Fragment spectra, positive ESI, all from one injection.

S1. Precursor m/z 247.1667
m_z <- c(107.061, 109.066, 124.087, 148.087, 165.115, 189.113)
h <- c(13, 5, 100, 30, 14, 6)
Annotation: Tentative composition C12H19N6+. (p = 0.74). RT 10.1 min.
Peak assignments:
  189.113 C10H13N4+ loss of C2H6N2
  148.087 C8H10N3+ loss of C4H9N3
  124.087 C6H10N3+
  107.061 C6H7N2+

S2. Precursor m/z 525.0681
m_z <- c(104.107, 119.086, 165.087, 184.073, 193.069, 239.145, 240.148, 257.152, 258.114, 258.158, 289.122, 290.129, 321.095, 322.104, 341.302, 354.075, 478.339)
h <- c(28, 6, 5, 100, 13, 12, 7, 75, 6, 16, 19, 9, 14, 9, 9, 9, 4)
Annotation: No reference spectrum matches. No confident formula. Small ions: 119.086 C9H11+, 104.107 C5H14NO+. Commonly read as 104.107 (choline), though other structures fit. RT 7.7 min.

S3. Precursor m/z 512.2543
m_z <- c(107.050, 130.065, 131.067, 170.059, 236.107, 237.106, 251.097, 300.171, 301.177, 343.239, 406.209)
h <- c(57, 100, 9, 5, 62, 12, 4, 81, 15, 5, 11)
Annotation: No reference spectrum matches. No confident formula. Small ions: 130.065 C9H8N+, 107.050 C7H7O+. Commonly read as 130.065 (indole methylene), though other structures fit. RT 5.8 min.

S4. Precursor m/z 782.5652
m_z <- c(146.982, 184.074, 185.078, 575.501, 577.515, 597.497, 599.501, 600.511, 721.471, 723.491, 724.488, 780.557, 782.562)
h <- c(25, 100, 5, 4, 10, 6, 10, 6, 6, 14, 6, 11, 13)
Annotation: Tentative composition C44H81NO8P+. Class: Glycerophospholipids. (p = 0.70). RT 7.5 min.
Peak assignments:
  724.488 C40H71NO8P+ loss of C4H10
  600.511 C35H71NO4P+
  599.501 C39H67O4+
  575.501 C37H67O4+
  184.074 C5H15NO4P+

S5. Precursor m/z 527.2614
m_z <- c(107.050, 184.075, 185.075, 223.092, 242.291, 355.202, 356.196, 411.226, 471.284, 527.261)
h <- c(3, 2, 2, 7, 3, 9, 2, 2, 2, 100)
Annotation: Tentative composition C28H40NaO8+. This ion alone may not settle the call. RT 6.2 min.

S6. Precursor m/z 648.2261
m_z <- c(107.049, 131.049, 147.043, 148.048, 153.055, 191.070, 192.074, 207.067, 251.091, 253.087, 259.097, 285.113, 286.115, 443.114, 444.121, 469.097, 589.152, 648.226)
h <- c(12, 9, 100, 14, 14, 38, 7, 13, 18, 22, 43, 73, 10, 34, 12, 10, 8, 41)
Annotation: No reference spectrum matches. No confident formula. Small ions: 153.055 C8H9O3+, 107.049 C7H7O+. RT 5.6 min.

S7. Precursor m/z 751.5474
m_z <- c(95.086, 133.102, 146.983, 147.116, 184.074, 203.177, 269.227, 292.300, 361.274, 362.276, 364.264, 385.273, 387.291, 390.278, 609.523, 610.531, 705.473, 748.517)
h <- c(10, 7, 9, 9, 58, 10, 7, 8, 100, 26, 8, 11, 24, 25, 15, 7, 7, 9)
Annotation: Composition C43H77NO7P+; not identified further. Class: Glycerophospholipids. The selected precursor is its M+1 isotope peak. (p = 0.97). RT 9.0 min.

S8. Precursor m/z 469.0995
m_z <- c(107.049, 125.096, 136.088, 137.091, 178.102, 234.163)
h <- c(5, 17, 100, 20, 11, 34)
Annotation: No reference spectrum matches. No confident formula. Small ions: 125.096 C8H13O+, 107.049 C7H7O+. RT 7.5 min.

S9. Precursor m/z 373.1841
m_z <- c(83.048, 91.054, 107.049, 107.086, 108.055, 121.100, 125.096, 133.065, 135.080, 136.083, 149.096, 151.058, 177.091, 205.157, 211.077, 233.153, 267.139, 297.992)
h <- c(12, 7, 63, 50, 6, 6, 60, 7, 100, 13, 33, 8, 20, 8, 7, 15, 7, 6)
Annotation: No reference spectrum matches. Ranked ion formulas (unconfirmed): C16H30NaO8+, score 0.09. Small ions: 135.080 C9H11O+, 125.096 C8H13O+, 107.086 C8H11+. RT 6.7 min.

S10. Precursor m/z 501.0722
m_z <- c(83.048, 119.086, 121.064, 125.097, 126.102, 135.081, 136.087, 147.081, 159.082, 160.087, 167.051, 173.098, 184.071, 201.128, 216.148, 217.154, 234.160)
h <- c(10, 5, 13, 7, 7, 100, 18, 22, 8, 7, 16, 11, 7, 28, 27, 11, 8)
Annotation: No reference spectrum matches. No confident formula. Small ions: 160.087 C9H10N3+, 135.081 C9H11O+, 126.102 C6H12N3+, 125.097 C8H13O+, 119.086 C9H11+. RT 7.9 min.

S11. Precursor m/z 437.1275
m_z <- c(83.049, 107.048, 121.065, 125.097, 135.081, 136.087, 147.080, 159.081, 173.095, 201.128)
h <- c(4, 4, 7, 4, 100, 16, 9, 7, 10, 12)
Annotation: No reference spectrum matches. No confident formula. Small ions: 135.081 C9H11O+, 121.065 C8H9O+. RT 7.2 min.

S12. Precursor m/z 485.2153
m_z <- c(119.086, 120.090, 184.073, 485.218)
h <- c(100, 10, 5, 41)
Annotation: Tentative composition C25H34NaO8+. (p = 0.50). RT 7.7 min.
Peak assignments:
  485.218 C25H34NaO8+ (precursor)
  119.086 C9H11+

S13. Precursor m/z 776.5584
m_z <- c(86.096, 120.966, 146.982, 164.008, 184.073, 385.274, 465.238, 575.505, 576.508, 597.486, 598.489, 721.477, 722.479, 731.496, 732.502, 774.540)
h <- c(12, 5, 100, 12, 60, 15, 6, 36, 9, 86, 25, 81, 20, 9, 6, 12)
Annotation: Tentative composition C45H79NO7P+. RT 10.4 min.

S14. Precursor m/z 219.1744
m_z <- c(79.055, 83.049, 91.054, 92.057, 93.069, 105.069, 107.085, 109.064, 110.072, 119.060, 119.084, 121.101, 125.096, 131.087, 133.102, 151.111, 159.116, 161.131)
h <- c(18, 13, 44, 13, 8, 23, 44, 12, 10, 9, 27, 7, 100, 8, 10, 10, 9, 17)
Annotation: C15H23O+; most likely C15H22O as [M+H]+. No structure assigned. (p = 0.86). RT 7.9 min.
Peak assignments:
  151.111 C10H15O+ loss of C5H8
  133.102 C10H13+ loss of C5H10O
  125.096 C8H13O+ loss of C7H10
  121.101 C9H13+ loss of C6H10O
  109.064 C7H9O+
  107.085 C8H11+
  105.069 C8H9+
  93.069 C7H9+
  91.054 C7H7+
  83.049 C5H7O+
  79.055 C6H7+
Chance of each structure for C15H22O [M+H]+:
  26% Curlone, C=C1C=CC(C(C)CC(=O)C=C(C)C)CC1
  74% other

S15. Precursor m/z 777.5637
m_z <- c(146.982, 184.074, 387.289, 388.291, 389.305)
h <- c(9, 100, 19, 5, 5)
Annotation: Tentative composition C45H79NO7P+. Class: Glycerophospholipids. The selected precursor is its M+1 isotope peak. (p = 0.89). RT 9.4 min.

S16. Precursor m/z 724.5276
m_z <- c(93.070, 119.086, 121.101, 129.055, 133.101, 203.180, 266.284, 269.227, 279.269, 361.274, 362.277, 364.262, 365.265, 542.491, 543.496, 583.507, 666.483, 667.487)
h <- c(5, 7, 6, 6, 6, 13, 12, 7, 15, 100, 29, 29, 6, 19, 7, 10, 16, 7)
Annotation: C41H75NO7P+; most likely C41H74NO7P as [M+H]+. No structure assigned. Class: Glycerophospholipids. (p = 0.99). RT 9.0 min.
Peak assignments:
  583.507 C39H67O3+
  364.262 C18H39NO4P+
  361.274 C23H37O3+
  279.269 C19H35O+
  269.227 C20H29+
  266.284 C18H36N+
  203.180 C15H23+
  133.101 C10H13+
  129.055 C6H9O3+
  121.101 C9H13+
  119.086 C9H11+
  93.070 C7H9+

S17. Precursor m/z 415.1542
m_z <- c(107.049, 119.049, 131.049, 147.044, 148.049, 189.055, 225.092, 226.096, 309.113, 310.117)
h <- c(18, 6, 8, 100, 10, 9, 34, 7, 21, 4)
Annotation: Tentative composition C26H23O5+. (p = 0.56). RT 5.5 min.
Peak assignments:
  309.113 C19H17O4+
  225.092 C15H13O2+
  189.055 C11H9O3+
  147.044 C9H7O2+
  131.049 C9H7O+
  119.049 C8H7O+
  107.049 C7H7O+
Chance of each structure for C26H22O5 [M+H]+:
  15% O=C(C=Cc1ccc(O)cc1)C(Cc1ccc(O)cc1)C(=O)C=Cc1ccc(O)cc1 (in silico)
  85% other

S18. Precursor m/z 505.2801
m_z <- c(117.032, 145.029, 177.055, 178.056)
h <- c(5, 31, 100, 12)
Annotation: Tentative composition C28H41O8+. (p = 0.73). RT 6.2 min.
Peak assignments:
  177.055 C10H9O3+
  145.029 C9H5O2+

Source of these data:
Source given for the study: food metagenome
MS platform: maXis
Run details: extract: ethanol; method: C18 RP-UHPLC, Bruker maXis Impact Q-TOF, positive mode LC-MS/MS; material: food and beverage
Title: Global Foodomics dataset 3500
